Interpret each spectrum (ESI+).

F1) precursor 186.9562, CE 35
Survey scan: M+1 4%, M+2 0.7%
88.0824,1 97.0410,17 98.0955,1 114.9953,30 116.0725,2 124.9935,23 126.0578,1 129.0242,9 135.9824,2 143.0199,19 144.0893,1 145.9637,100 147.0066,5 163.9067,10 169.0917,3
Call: Reads as inorganic or metal-containing ion. A better scan would help confirm this. It comes off at 1066 s.

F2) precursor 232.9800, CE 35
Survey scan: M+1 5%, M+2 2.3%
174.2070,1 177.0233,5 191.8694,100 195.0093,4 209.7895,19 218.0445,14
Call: Reads as inorganic or metal-containing ion. A better scan would help confirm this. It comes off at 1066 s.

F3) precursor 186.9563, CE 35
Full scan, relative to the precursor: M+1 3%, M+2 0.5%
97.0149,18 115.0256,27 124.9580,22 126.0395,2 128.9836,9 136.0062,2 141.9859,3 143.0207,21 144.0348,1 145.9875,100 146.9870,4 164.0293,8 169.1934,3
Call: Reads as inorganic or metal-containing ion. A better scan would help confirm this. It comes off at 1068 s.

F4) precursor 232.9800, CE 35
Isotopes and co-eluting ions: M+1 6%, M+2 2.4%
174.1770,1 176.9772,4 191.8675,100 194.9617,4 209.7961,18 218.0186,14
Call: Reads as inorganic or metal-containing ion. A better scan would help confirm this. It comes off at 1068 s.

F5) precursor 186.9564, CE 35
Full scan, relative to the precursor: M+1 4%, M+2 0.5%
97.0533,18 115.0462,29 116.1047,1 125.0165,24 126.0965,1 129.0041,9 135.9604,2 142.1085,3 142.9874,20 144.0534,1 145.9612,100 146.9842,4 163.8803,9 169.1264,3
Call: Reads as inorganic or metal-containing ion. A better scan would help confirm this. It comes off at 1073 s.

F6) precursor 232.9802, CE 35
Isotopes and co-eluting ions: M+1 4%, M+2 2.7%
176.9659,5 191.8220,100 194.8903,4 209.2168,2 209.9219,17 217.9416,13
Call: Reads as inorganic or metal-containing ion. A better scan would help confirm this. It comes off at 1073 s.

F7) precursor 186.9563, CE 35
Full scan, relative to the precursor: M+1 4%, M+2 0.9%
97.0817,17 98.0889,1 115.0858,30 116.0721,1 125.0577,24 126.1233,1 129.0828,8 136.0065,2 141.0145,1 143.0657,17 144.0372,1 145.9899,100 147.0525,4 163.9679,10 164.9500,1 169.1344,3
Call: Reads as inorganic or metal-containing ion. A better scan would help confirm this. It comes off at 1075 s.

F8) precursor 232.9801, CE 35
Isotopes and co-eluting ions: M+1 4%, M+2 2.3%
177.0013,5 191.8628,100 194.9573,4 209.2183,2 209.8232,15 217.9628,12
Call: Reads as inorganic or metal-containing ion. A better scan would help confirm this. It comes off at 1076 s.

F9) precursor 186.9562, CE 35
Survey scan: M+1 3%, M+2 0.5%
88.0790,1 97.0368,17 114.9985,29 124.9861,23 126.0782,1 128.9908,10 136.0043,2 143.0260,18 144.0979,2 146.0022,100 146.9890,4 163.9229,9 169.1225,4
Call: Reads as inorganic or metal-containing ion. A better scan would help confirm this. It comes off at 1078 s.

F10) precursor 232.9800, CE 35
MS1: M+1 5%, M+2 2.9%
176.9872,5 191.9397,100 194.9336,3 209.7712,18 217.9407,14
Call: Reads as inorganic or metal-containing ion. It comes off at 1078 s.

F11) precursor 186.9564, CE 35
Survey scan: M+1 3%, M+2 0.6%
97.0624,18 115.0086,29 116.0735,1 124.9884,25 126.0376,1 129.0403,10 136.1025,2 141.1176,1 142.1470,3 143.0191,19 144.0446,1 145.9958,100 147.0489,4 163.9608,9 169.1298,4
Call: Reads as inorganic or metal-containing ion. A better scan would help confirm this. It comes off at 1080 s.

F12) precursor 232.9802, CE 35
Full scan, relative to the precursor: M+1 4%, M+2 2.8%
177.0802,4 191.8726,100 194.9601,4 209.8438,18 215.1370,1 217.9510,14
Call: Reads as inorganic or metal-containing ion. A better scan would help confirm this. It comes off at 1080 s.

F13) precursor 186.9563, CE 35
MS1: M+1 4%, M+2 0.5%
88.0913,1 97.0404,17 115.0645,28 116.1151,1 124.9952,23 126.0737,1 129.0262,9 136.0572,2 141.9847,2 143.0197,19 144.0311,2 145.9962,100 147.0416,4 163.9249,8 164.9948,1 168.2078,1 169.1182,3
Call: Reads as inorganic or metal-containing ion. A better scan would help confirm this. It comes off at 1082 s.

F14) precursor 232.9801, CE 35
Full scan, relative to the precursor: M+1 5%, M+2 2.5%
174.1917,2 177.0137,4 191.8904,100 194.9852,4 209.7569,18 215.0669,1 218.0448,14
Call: Reads as inorganic or metal-containing ion. It comes off at 1083 s.

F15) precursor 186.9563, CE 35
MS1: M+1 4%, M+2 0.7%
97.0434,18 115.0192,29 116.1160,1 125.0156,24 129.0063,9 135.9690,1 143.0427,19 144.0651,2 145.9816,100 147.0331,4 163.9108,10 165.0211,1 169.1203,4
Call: Reads as inorganic or metal-containing ion. A better scan would help confirm this. It comes off at 1085 s.

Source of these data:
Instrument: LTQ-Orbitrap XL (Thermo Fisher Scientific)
Run details: blank or medium control
Title: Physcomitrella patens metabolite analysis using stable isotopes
